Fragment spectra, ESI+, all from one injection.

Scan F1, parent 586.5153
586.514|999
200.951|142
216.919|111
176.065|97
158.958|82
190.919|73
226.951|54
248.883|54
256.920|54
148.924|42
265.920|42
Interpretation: Reads as inorganic or metal-containing ion. (p = 0.80). Eluted at 569 s.

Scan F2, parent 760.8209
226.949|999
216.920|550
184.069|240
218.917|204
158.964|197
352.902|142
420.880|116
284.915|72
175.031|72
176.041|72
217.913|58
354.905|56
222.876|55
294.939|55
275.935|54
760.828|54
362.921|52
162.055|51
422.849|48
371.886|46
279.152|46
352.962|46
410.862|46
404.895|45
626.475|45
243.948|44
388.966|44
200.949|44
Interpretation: Likely salt cluster ion: C10H10O20ClNa12+. (p = 0.53). Eluted at 577 s.

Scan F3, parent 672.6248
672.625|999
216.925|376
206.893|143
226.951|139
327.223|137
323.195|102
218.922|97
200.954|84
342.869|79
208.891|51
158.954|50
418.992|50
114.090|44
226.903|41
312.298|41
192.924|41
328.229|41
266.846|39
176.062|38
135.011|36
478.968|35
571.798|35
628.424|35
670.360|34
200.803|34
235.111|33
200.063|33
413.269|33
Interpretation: Reads as inorganic or metal-containing ion. A better scan would help confirm this. (p = 0.78). Eluted at 580 s.

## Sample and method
Source given for the study: animalia
Instrument: maXis
Preparation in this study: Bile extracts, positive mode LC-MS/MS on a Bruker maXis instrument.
Material: bile
Method: positive mode LC-MS/MS, maXis
Study: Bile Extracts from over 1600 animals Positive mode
Keywords: Bile Acids, Animals, Bile Salts
Accession: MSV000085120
